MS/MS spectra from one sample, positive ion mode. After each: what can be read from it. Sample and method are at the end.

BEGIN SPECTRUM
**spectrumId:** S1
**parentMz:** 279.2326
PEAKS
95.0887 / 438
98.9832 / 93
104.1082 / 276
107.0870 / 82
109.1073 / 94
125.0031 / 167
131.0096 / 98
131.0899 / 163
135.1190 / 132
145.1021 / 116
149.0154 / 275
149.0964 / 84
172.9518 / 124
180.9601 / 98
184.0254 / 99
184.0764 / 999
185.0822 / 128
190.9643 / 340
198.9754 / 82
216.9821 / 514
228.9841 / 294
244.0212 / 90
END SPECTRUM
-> Fragments with one fitting formula: 107.0870 C8H11+. Retention 6.0 min.

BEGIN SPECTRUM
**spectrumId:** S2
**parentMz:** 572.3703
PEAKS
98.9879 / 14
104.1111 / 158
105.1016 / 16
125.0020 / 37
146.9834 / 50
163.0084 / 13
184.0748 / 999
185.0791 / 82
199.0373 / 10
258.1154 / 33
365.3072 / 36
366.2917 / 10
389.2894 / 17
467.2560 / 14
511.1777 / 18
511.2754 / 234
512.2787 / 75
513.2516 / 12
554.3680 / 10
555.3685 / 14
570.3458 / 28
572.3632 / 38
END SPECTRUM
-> Likely the lipid LPC 22:4 (C30H54NO7P, [M+H]+). This scan alone may not settle the call. (p = 0.78). Retention 6.2 min.
Peak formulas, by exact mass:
  146.9834 = C4H4O4P+

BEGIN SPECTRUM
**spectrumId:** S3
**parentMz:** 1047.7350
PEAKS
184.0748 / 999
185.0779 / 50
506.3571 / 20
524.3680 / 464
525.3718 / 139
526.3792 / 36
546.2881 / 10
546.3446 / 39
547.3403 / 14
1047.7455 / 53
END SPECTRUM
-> Ion formula probably C52H109N2O14P2+. (p = 0.80). Retention 6.3 min.

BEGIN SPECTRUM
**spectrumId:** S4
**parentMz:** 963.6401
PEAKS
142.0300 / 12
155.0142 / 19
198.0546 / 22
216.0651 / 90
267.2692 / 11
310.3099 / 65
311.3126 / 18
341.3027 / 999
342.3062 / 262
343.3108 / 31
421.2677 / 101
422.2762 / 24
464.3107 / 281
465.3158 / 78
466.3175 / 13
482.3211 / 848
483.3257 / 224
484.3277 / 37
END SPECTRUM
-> Composition C46H97N2O14P2+; not identified further. Retention 6.3 min.

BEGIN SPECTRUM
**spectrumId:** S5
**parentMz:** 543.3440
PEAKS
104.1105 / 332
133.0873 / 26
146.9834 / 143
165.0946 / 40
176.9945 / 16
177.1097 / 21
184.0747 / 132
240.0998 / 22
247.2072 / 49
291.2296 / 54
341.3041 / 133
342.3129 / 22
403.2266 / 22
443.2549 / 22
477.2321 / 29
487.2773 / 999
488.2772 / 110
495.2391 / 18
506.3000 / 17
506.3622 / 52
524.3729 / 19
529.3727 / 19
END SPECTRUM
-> Likely the lipid LPS 18:0 (C24H48NO9P, [M+NH4]+). Another ion of the same compound would help confirm this. (p = 0.77). Retention 6.5 min.
Peak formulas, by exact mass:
  146.9834 = C4H4O4P+
  247.2072 = C17H27O+
  291.2296 = C14H31N2O4+
  341.3041 = C21H41O3+
  487.2773 = C20H44N2O9P+ (C4H8 lost)

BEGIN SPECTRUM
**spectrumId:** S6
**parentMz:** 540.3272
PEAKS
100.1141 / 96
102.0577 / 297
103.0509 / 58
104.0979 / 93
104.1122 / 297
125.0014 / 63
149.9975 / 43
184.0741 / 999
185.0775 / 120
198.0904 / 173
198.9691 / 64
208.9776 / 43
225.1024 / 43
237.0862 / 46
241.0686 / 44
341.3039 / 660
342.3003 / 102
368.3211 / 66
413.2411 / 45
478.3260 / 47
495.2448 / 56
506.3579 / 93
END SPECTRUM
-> C25H51NO9P+; most likely C25H50NO9P as [M+H]+. No structure assigned. This scan alone may not settle the call. (p = 0.76). Retention 6.5 min.
Peak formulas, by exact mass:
  125.0014 = C2H6O4P+
  184.0741 = C5H15NO4P+
  341.3039 = C21H41O3+
  342.3003 = C20H40NO3+

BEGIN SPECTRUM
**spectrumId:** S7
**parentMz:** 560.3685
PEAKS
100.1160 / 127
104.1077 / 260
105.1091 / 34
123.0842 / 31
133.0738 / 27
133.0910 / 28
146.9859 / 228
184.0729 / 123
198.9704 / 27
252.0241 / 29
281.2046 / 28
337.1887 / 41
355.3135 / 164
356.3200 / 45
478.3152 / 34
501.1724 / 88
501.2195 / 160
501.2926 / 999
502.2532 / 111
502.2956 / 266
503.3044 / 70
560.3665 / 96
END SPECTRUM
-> C27H56NNaO7P+; most likely C27H56NO7P as [M+Na]+. No structure assigned. Class: Glycerophospholipids. (p = 0.95). Retention 6.7 min.
Peak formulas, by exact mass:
  104.1077 = C5H14NO+
  146.9859 = C4H4O4P+
  501.2926 = C24H47NaO7P+ (C3H9N lost)
  560.3665 = C27H56NNaO7P+ precursor

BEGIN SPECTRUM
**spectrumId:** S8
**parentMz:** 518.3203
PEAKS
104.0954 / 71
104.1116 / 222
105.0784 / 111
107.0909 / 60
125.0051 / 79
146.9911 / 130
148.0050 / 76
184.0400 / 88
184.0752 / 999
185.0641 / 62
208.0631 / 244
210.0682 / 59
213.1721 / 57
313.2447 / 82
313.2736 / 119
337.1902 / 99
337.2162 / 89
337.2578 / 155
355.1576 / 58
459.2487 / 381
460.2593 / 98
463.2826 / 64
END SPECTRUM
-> Ion formula probably C26H49NO7P+. Class: Glycerophospholipids. (p = 0.52). Retention 6.7 min.
Peak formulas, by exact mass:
  184.0400 = C11H6NO2+
  313.2736 = C19H37O3+
  459.2487 = C23H40O7P+ (C3H9N lost)
  463.2826 = C23H44O7P+ (C3H5N lost)

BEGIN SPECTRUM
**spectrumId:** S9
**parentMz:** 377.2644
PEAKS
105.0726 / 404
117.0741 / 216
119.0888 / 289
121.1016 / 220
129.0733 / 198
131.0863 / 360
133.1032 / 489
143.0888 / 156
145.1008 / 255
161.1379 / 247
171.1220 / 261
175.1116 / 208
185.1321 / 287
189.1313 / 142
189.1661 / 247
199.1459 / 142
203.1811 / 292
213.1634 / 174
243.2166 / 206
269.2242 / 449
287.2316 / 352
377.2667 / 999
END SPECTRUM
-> Ion formula probably C21H38NaO4+. Another ion of the same compound would help confirm this. Some main peaks are unassigned, so the spectrum may be mixed. Retention 6.8 min.

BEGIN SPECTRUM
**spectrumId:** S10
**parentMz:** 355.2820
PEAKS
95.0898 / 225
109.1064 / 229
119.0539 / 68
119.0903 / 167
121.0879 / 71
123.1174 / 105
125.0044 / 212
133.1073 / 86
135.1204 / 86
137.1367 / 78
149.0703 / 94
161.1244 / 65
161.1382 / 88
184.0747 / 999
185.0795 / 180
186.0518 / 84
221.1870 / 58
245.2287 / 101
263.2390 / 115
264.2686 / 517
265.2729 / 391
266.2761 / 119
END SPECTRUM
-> Fragments with one fitting formula: 123.1174 C9H15+. Retention 6.9 min.

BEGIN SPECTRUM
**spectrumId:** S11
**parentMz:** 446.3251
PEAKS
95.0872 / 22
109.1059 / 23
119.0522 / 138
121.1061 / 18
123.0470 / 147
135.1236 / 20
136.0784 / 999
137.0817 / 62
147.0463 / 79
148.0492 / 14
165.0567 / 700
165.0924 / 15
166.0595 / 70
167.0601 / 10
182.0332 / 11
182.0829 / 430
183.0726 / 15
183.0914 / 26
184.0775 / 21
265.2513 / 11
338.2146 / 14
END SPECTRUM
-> Composition C27H44NO4+; not identified further. This scan alone may not settle the call. Some main peaks are unassigned, so the spectrum may be mixed. Retention 6.9 min.

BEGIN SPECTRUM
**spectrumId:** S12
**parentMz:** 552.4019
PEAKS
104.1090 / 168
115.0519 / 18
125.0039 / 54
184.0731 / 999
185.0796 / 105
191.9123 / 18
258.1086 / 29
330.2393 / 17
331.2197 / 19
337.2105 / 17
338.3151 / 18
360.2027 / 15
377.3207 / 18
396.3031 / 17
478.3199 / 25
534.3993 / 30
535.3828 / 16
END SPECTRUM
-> C28H59NO7P+; most likely C28H58NO7P as [M+H]+. No structure assigned. Class: Glycerophospholipids. (p = 0.94). Retention 7.0 min.
Peak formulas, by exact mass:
  184.0731 = C5H15NO4P+

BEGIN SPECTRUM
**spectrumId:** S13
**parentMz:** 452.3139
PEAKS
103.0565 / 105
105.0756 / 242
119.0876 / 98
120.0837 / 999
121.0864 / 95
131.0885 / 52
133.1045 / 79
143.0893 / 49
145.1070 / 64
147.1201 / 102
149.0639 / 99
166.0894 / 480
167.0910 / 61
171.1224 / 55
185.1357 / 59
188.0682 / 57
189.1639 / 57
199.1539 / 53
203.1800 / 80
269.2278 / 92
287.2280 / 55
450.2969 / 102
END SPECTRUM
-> Composition C29H42NO3+; not identified further. This scan alone may not settle the call. Some main peaks are unassigned, so the spectrum may be mixed. Retention 7.2 min.

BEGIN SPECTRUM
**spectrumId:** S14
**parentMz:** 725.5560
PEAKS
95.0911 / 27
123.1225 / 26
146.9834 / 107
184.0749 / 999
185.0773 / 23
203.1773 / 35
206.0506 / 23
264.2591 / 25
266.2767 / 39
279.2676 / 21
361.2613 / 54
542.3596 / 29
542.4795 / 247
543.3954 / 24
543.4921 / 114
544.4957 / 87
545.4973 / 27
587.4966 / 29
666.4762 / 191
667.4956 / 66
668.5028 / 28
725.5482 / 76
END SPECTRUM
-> Likely the lipid SM 36:4;O2 (C41H77N2O6P, [M+H]+). (p = 0.75). Retention 7.4 min.
Peak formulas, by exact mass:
  146.9834 = C4H4O4P+

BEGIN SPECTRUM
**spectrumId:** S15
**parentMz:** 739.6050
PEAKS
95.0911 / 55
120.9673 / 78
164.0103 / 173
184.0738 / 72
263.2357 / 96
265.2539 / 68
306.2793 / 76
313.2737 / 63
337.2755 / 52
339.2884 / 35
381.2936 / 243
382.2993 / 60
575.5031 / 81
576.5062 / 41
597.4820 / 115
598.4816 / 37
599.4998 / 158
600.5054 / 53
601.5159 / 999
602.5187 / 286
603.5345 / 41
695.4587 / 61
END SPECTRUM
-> Composition C42H84NaO8+; not identified further. This scan alone may not settle the call. (p = 0.94). Retention 7.7 min.
Peak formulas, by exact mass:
  265.2539 = C18H33O+
  313.2737 = C19H37O3+
  337.2755 = C21H37O3+
  575.5031 = C35H68NaO4+
  601.5159 = C39H69O4+

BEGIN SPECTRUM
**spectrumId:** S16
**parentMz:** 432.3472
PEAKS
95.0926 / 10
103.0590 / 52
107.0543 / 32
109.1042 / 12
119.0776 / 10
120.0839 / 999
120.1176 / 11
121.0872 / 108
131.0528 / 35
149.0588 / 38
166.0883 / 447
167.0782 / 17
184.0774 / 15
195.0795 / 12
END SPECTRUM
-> Composition C27H46NO3+; not identified further. This scan alone may not settle the call. Some main peaks are unassigned, so the spectrum may be mixed. Retention 7.9 min.

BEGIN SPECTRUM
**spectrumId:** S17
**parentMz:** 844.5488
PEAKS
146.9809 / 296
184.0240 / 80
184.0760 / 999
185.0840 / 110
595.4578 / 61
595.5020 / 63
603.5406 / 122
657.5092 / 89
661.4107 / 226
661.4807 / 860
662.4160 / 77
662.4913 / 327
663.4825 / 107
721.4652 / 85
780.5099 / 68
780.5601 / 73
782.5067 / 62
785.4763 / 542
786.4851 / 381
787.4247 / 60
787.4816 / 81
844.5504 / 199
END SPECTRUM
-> Ion formula probably C46H80NNaO9P+. Another ion of the same compound would help confirm this. (p = 0.59). Retention 8.1 min.
Peak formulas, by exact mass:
  184.0240 = C7H6NO5+
  184.0760 = C12H10NO+
  782.5067 = C44H74NNaO7P+ (C2H6O2 lost)
  785.4763 = C43H71NaO9P+ (C3H9N lost)
  844.5504 = C46H80NNaO9P+ precursor

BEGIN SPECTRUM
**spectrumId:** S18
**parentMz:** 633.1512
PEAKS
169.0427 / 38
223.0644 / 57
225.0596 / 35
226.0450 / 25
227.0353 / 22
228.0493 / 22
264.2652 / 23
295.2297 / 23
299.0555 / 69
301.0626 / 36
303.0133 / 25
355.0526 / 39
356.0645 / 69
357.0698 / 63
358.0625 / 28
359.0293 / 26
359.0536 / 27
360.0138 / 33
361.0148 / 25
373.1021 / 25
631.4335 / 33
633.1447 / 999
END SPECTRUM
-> Reads as siloxane background ion. This scan alone may not settle the call. (p = 0.93). Retention 8.1 min.

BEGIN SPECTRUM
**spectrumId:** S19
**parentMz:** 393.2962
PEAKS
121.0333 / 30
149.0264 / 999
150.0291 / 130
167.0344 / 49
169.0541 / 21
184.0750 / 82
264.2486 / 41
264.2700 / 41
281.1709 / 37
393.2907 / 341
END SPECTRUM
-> Ion formula probably C22H42NaO4+. This scan alone may not settle the call. Some main peaks are unassigned, so the spectrum may be mixed. Retention 8.1 min.

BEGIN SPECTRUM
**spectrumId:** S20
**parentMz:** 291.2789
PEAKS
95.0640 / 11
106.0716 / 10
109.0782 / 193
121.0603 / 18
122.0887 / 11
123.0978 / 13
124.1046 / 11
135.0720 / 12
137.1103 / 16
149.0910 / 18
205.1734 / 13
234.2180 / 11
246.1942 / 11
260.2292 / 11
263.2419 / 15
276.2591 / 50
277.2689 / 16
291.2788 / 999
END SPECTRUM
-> Composition C19H35N2+; not identified further. This scan alone may not settle the call. Retention 8.1 min.

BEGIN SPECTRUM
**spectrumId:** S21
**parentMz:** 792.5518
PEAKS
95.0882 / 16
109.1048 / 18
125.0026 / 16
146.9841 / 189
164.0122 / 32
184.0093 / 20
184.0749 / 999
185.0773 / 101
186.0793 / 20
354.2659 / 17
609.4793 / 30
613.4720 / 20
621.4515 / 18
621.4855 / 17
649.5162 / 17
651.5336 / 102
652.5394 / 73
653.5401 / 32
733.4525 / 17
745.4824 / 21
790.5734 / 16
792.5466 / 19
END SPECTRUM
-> Ion formula probably C45H79NO8P+. This scan alone may not settle the call. (p = 0.70). Retention 8.2 min.
Peak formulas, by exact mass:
  146.9841 = C4H4O4P+
  652.5394 = C39H75NO4P+

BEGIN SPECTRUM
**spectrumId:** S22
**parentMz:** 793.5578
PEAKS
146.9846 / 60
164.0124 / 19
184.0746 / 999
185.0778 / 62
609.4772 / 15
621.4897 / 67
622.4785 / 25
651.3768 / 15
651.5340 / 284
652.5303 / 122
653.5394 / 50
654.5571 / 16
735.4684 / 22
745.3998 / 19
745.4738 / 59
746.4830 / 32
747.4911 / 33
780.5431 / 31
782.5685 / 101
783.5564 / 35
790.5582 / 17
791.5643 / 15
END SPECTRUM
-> Likely the lipid PE 40:6 (C45H78NO8P, [M+H]+). What was isolated is the M+1 isotope of that ion. (p = 0.74). Retention 8.3 min.

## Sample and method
Source given for the study: animalia
Acquired on: maXis
Preparation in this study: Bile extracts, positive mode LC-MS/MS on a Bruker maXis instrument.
Material: bile
Method: positive mode LC-MS/MS, maXis
Study: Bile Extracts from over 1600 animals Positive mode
Keywords: Bile Acids, Animals, Bile Salts
MassIVE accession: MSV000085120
